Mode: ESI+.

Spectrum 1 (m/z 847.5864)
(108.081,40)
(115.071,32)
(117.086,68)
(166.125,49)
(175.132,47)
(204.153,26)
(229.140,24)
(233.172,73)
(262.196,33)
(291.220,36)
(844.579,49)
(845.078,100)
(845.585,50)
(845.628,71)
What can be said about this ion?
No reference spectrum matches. No formula scored well. Small ions: 108.081 C7H10N+. RT 401 s.

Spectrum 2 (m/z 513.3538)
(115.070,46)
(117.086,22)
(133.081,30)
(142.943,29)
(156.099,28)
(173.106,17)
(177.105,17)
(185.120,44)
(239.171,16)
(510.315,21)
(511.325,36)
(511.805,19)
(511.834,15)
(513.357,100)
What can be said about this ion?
Ion formula probably C30H50NaO5+. This scan alone may not settle the call. Some main peaks are unassigned, so the spectrum may be mixed. RT 308 s.

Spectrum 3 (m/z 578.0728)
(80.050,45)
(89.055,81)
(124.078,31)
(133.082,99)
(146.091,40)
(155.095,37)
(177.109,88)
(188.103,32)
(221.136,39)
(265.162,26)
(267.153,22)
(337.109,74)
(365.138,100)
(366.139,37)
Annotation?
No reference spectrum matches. No formula scored well. Small ions: 80.050 C5H6N+. RT 197 s.

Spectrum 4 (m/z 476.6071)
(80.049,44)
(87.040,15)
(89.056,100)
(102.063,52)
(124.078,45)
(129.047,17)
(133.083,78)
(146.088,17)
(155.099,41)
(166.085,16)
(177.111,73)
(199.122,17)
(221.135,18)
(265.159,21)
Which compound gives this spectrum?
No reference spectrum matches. No formula scored well. RT 185 s.

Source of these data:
Species: Homo sapiens
MS platform: maXis
Sample: clinical group: healthy; material: skin
Dataset: DrugMetabolism
